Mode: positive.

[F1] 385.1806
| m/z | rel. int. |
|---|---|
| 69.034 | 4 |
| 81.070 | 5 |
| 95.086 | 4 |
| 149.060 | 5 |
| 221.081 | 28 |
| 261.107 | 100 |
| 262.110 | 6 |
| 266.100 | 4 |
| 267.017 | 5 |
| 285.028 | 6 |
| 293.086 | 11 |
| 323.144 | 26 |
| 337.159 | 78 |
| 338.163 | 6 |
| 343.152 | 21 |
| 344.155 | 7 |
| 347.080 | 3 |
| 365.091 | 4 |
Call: C13H26N6NaO6+; most likely C13H26N6O6 as [M+Na]+. No structure assigned. This scan alone may not settle the call. Confidence 0.79. Retention time: 3.4 min.
Fragment ions: 337.159 = C12H22N6NaO4+ (loss of CH4O2) | 323.144 = C11H20N6NaO4+ (loss of C2H6O2) | 261.107 = C8H15N5O5+• | 149.060 = C9H9O2+ | 95.086 = C7H11+ | 81.070 = C6H9+
Chance of each structure for C13H26N6O6 [M+Na]+: COCN(CO)c1nc(N(CO)COC)nc(N(COC)COC)n1: 0.38 | COCN(COC)c1nc(N(CO)CO)nc(N(COC)COC)n1: 0.07 | other: 0.55

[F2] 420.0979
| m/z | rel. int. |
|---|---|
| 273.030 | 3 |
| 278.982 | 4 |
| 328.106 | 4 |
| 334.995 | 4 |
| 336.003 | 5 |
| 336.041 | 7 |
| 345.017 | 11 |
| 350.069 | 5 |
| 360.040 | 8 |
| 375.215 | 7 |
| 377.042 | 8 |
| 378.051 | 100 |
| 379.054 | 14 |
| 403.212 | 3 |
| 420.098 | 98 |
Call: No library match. No formula scored well. Losses from the precursor: C3H6 to 378.051. Retention time: 3.4 min.

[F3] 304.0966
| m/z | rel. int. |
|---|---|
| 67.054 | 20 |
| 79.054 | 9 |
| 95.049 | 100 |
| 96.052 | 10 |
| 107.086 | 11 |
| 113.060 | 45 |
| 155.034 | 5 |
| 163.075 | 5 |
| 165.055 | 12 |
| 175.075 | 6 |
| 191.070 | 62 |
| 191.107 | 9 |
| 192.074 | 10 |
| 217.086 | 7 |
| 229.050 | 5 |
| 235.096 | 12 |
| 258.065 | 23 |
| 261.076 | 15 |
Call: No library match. Candidate ion formulas, none certain: C19H14NO3+, score 0.41. By mass alone: 155.034 C7H7O4+, 113.060 C6H9O2+, 107.086 C8H11+, 95.049 C6H7O+, 79.054 C6H7+, 67.054 C5H7+. Retention time: 3.4 min.

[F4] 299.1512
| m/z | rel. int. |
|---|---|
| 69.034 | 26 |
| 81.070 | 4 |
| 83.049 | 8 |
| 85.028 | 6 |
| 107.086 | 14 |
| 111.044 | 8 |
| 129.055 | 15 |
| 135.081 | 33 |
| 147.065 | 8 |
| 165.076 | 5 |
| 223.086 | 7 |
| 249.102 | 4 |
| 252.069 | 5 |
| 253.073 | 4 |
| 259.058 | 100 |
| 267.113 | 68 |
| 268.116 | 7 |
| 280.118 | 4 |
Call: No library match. No formula scored well. By mass alone: 165.076 C6H13O5+, 135.081 C9H11O+, 111.044 C6H7O2+, 107.086 C8H11+, 85.028 C4H5O2+, 83.049 C5H7O+, 69.034 C4H5O+. Retention time: 3.4 min.

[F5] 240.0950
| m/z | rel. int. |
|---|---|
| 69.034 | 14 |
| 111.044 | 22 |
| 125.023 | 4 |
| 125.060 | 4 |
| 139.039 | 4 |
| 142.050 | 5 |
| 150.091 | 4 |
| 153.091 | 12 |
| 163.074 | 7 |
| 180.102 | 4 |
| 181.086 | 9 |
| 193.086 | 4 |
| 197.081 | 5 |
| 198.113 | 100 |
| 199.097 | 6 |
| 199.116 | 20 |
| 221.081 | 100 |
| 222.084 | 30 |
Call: Ion formula C12H15O5+; adduct and structure open. The selected precursor is its M+1 isotope peak. Retention time: 3.4 min.

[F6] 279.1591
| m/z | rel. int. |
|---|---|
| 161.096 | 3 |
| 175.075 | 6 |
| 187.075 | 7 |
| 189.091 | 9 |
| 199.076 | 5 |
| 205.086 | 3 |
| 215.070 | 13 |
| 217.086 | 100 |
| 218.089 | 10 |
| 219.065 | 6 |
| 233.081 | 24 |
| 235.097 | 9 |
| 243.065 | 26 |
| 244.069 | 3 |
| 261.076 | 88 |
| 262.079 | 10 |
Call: C16H23O4+; most likely C16H22O4 as [M+H]+. No structure assigned. Some main peaks are unassigned, so the spectrum may be mixed. Retention time: 3.4 min.

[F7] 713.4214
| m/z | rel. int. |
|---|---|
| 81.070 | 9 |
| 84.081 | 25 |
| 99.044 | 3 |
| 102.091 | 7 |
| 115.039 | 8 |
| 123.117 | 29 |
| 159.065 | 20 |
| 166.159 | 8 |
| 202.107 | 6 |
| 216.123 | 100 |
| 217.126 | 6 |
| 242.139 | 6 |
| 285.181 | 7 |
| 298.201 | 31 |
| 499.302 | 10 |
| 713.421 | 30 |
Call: Best ion formula, uncertain: C36H61N2O12+. Confidence 0.67. Retention time: 3.4 min.
Fragment ions: 713.421 = C36H61N2O12+ precursor | 499.302 = C25H43N2O8+ | 298.201 = C16H28NO4+ | 285.181 = C14H25N2O4+ | 242.139 = C12H20NO4+ | 216.123 = C10H18NO4+ | 202.107 = C9H16NO4+ | 166.159 = C11H20N+ | 159.065 = C7H11O4+ | 123.117 = C9H15+ | 115.039 = C5H7O3+ | 102.091 = C5H12NO+ | 84.081 = C5H10N+ | 81.070 = C6H9+

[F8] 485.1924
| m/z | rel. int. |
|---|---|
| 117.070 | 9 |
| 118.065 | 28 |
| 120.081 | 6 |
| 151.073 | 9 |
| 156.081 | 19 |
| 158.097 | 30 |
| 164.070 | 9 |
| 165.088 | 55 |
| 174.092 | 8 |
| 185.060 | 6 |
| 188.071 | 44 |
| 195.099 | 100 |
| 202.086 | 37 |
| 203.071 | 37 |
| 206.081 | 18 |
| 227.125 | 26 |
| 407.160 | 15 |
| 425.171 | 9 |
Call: Best ion formula, uncertain: C25H29N2O8+. Confidence 0.51. Retention time: 3.4 min.
Fragment ions: 425.171 = C23H25N2O6+ (loss of C2H4O2) | 407.160 = C23H23N2O5+ (loss of C2H6O3) | 206.081 = C11H12NO3+ | 203.071 = C12H11O3+ | 202.086 = C12H12NO2+ | 188.071 = C11H10NO2+ | 185.060 = C12H9O2+ | 174.092 = C11H12NO+ | 164.070 = C9H10NO2+ | 158.097 = C11H12N+ | 156.081 = C11H10N+ | 120.081 = C8H10N+ | 118.065 = C8H8N+ | 117.070 = C9H9+
Chance of each structure for C25H28N2O8 [M+H]+: CC(=O)OC(c1ccccc1)C(NC(=O)C1(N)CCC(O)(c2ccccc2)C1OC(C)=O)C(=O)O: 0.17 | other: 0.83

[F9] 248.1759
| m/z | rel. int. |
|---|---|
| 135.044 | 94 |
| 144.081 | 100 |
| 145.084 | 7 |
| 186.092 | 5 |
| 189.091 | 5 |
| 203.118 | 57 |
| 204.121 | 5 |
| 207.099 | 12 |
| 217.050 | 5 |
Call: Tentatively tryptamine-C4:0, CCCC(=O)NCCc1c[nH]c2ccccc12 or a related isomer (C14H18N2O, [M+NH4]+). Class: Indoles and derivatives. Confidence 0.52. Retention time: 3.5 min.
Fragment ions: 203.118 = C12H15N2O+ (loss of C2H7N) | 144.081 = C10H10N+

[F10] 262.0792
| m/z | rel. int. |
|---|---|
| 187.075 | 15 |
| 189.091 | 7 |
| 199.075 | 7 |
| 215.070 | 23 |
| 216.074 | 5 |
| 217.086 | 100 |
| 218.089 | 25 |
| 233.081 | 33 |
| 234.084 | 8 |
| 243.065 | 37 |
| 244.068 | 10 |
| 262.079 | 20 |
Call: C14H13O5+; most likely C14H12O5 as [M+H]+. No structure assigned. The selected precursor is its M+1 isotope peak. Confidence 0.84. Retention time: 3.5 min.

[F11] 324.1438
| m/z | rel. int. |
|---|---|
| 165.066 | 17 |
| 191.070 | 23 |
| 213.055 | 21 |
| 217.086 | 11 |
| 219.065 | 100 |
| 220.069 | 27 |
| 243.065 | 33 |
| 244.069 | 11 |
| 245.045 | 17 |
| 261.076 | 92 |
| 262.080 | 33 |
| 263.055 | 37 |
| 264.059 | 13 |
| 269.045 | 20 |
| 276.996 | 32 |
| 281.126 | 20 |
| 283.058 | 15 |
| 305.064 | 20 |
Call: Best ion formula, uncertain: C16H22NO6+. Confidence 0.68. Retention time: 3.5 min.
Fragment ions: 281.126 = C14H19NO5+• | 261.076 = C14H13O5+ (loss of C2H9NO) | 243.065 = C14H11O4+ (loss of C2H11NO2) | 219.065 = C12H11O4+ | 217.086 = C13H13O3+ | 213.055 = C13H9O3+ | 191.070 = C11H11O3+

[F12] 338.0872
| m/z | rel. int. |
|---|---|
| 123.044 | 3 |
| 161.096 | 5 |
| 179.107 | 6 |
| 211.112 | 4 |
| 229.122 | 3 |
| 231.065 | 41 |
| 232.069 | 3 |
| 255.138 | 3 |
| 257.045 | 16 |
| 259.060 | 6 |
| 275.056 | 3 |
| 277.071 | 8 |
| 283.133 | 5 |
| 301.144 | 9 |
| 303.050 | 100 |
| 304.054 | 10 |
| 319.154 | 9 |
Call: Tentatively alternarian acid, COc1cc(O)c(C(=O)O)c(-c2c(C)cc(C(=O)O)oc2=O)c1 or a related isomer (C15H12O8, [M+NH4]+). Confidence 0.60. Retention time: 3.5 min.
Fragment ions: 303.050 = C15H11O7+ (loss of H2O + NH3) | 277.071 = C14H13O6+ (loss of CH3NO2) | 259.060 = C14H11O5+ (loss of CH5NO3) | 257.045 = C14H9O5+ (loss of CH7NO3) | 231.065 = C13H11O4+ | 161.096 = C11H13O+
Chance of each structure for C15H12O8 [M+NH4]+: alternarian acid, COc1cc(O)c(C(=O)O)c(-c2c(C)cc(C(=O)O)oc2=O)c1: 0.40 | COc1cc(O)cc(-c2c(C)cc(C(=O)O)oc2=O)c1C(=O)O: 0.06 | COc1cc(O)c2c(=O)oc(C(=O)O)c(C(C)=CC(=O)O)c2c1: 0.05 | COc1cc(O)c(C(=O)O)c(-c2c(C)cc(=O)oc2C(=O)O)c1: 0.03 | other: 0.46

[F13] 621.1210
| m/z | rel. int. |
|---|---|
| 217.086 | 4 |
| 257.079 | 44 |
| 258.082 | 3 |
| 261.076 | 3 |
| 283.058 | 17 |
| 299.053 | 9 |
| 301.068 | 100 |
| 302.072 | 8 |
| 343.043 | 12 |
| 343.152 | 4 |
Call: Best ion formula, uncertain: C29H26NaO14+. Another ion of the same compound would help confirm this. Confidence 0.71. Retention time: 3.5 min.
Fragment ions: 343.043 = C15H12NaO8+ | 301.068 = C14H14NaO6+ | 299.053 = C14H12NaO6+ | 283.058 = C14H12NaO5+ | 257.079 = C13H14NaO4+

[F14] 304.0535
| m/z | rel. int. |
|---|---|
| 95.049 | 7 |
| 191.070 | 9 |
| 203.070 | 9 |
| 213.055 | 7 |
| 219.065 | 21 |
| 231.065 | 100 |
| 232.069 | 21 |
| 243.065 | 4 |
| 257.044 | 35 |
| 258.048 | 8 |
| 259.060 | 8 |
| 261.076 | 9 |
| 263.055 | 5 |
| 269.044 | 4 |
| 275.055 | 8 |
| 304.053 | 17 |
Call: Best ion formula, uncertain: C15H11O7+. The selected precursor is its M+1 isotope peak. Confidence 0.58. Retention time: 3.5 min.

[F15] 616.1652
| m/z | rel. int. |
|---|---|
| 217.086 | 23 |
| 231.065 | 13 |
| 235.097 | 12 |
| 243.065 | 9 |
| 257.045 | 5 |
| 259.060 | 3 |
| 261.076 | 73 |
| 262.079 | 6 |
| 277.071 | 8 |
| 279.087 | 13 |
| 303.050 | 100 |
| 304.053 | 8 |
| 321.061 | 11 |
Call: C29H30NO14+; most likely C29H26O14 as [M+NH4]+. No structure assigned. This scan alone may not settle the call. Confidence 0.77. Retention time: 3.5 min.
Fragment ions: 321.061 = C15H13O8+ | 303.050 = C15H11O7+ | 279.087 = C14H15O6+ | 277.071 = C14H13O6+ | 261.076 = C14H13O5+ | 257.045 = C14H9O5+ | 243.065 = C14H11O4+ | 235.097 = C13H15O4+ | 231.065 = C13H11O4+ | 217.086 = C13H13O3+

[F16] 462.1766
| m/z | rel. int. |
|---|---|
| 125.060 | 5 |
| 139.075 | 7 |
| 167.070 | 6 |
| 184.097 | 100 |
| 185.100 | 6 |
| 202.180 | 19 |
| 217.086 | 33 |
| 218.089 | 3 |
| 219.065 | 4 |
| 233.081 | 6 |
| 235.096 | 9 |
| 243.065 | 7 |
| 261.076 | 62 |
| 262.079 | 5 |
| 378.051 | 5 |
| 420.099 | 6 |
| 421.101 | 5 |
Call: C23H28NO9+; most likely C23H27NO9 as [M+H]+. No structure assigned. Confidence 0.80. Retention time: 3.5 min.
Fragment ions: 261.076 = C14H13O5+ | 243.065 = C14H11O4+ | 235.096 = C13H15O4+ | 233.081 = C13H13O4+ | 217.086 = C13H13O3+ | 184.097 = C9H14NO3+ | 167.070 = C9H11O3+ | 139.075 = C8H11O2+ | 125.060 = C7H9O2+

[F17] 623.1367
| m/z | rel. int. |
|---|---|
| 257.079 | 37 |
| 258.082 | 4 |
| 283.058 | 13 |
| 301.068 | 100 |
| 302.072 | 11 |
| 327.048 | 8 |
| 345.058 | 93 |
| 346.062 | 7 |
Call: Best ion formula, uncertain: C29H28NaO14+. Another ion of the same compound would help confirm this. Confidence 0.70. Retention time: 3.5 min.
Fragment ions: 345.058 = C15H14NaO8+ | 327.048 = C15H12NaO7+ | 301.068 = C14H14NaO6+ | 283.058 = C14H12NaO5+ | 257.079 = C13H14NaO4+

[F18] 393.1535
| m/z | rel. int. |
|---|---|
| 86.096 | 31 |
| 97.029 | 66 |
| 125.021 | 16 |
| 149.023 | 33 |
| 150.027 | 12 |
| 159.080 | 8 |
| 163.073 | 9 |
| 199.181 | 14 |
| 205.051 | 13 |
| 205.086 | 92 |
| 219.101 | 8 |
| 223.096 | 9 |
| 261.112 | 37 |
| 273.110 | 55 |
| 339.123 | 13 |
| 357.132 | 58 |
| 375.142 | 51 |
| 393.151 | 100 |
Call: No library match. Candidate ion formulas, none certain: C14H26N4O7P+, score 0.39; C19H22N4NaO4+, score 0.11. Losses from the precursor: H2O to 375.142, 2 H2O to 357.132, 3 H2O to 339.123, C5H8O4 to 261.112. By mass alone: 97.029 C5H5O2+, 86.096 C5H12N+. Retention time: 3.5 min.

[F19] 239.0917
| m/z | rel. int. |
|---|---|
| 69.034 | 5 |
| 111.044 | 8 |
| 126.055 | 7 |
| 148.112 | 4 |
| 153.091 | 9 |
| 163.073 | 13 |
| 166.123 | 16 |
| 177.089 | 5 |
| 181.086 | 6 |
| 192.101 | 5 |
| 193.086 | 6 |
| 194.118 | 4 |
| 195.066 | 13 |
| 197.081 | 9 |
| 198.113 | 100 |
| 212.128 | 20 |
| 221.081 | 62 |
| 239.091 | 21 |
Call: C12H15O5+; most likely C12H14O5 as [M+H]+. No structure assigned. Some main peaks are unassigned, so the spectrum may be mixed. Retention time: 3.5 min.

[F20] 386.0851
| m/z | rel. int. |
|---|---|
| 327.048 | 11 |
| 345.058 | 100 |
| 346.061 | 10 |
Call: Best ion formula, uncertain: C17H17NNaO8+. Another ion of the same compound would help confirm this. Confidence 0.76. Retention time: 3.5 min.
Fragment ions: 345.058 = C15H14NaO8+ (loss of C2H3N) | 327.048 = C15H12NaO7+ (loss of C2H5NO)

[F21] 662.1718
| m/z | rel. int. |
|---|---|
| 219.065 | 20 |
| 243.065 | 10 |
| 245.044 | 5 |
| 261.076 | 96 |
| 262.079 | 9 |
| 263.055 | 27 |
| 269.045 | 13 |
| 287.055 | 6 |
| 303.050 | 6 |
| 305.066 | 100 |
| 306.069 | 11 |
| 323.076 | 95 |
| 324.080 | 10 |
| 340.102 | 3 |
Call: C30H32NO16+; most likely C15H14O8 as [2M+NH4]+. No structure assigned. Another ion of the same compound would help confirm this. Confidence 0.86. Retention time: 3.5 min.
Fragment ions: 323.076 = C15H15O8+ | 305.066 = C15H13O7+ | 303.050 = C15H11O7+ | 287.055 = C15H11O6+ | 269.045 = C15H9O5+ | 263.055 = C13H11O6+ | 261.076 = C14H13O5+ | 245.044 = C13H9O5+ | 243.065 = C14H11O4+ | 219.065 = C12H11O4+

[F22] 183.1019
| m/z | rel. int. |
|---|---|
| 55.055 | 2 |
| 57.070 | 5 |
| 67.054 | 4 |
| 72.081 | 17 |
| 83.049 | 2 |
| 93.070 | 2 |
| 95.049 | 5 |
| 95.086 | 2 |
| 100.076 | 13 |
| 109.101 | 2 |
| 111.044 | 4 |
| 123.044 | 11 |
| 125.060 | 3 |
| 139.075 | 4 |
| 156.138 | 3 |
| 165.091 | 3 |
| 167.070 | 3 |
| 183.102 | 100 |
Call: Ion formula C10H15O3+; adduct and structure open. Confidence 0.98. Retention time: 3.5 min.
Fragment ions: 183.102 = C10H15O3+ precursor | 167.070 = C9H11O3+ (loss of CH4) | 165.091 = C10H13O2+ (loss of H2O) | 139.075 = C8H11O2+ (loss of C2H4O) | 125.060 = C7H9O2+ (loss of C3H6O) | 123.044 = C7H7O2+ (loss of C3H8O) | 111.044 = C6H7O2+ (loss of C4H8O) | 109.101 = C8H13+ (loss of C2H2O3) | 95.086 = C7H11+ (loss of C3H4O3) | 95.049 = C6H7O+ (loss of C4H8O2) | 93.070 = C7H9+ (loss of C3H6O3) | 83.049 = C5H7O+ | 67.054 = C5H7+ | 57.070 = C4H9+ | 55.055 = C4H7+

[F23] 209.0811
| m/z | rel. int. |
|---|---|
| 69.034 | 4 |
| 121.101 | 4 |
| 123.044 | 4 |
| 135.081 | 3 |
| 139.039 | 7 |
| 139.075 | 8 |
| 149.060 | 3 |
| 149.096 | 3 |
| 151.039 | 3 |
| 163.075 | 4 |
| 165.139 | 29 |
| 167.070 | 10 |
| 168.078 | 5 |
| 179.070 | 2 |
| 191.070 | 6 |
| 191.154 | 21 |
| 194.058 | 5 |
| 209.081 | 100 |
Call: Ion formula C11H13O4+; adduct and structure open. Confidence 0.99. Retention time: 3.5 min.
Fragment ions: 209.081 = C11H13O4+ precursor | 194.058 = C10H10O4+• | 191.070 = C11H11O3+ (loss of H2O) | 179.070 = C10H11O3+ (loss of CH2O) | 168.078 = C9H12O3+• | 167.070 = C9H11O3+ (loss of C2H2O) | 163.075 = C10H11O2+ (loss of CH2O2) | 151.039 = C8H7O3+ (loss of C3H6O) | 149.060 = C9H9O2+ (loss of C2H4O2) | 139.075 = C8H11O2+ (loss of C3H2O2) | 139.039 = C7H7O3+ (loss of C4H6O) | 135.081 = C9H11O+ (loss of C2H2O3) | 123.044 = C7H7O2+ (loss of C4H6O2) | 121.101 = C9H13+ (loss of C2O4) | 69.034 = C4H5O+

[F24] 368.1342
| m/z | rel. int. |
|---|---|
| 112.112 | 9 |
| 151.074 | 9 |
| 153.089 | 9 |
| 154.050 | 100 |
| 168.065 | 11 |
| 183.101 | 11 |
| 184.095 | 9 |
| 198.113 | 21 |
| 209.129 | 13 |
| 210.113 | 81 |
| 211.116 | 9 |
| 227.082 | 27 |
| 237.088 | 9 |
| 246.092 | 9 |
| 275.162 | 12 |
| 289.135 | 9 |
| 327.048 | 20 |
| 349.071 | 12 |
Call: Best ion formula, uncertain: C17H22NO8+. This scan alone may not settle the call. Confidence 0.81. Retention time: 3.6 min.
Fragment ions: 210.113 = C11H16NO3+ | 198.113 = C10H16NO3+ | 183.101 = C10H15O3+ | 168.065 = C8H10NO3+ | 154.050 = C7H8NO3+

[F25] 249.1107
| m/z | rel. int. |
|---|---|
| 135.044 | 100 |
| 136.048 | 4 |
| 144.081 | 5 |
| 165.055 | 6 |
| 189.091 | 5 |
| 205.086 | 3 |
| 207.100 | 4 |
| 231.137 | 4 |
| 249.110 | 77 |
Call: Best ion formula, uncertain: C12H18NaO4+. Another ion of the same compound would help confirm this. Confidence 0.82. Retention time: 3.6 min.
Fragment ions: 249.110 = C12H18NaO4+ precursor | 189.091 = C12H13O2+ (loss of H5NaO2) | 165.055 = C9H9O3+ (loss of C3H9NaO) | 135.044 = C8H7O2+

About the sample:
Acquired on: Q Exactive
Preparation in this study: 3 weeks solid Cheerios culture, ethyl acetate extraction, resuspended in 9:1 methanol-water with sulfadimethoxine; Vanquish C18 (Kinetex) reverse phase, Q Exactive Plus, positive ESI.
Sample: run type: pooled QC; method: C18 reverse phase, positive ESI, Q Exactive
Project: Chemical and Genetic Fungal Diversity
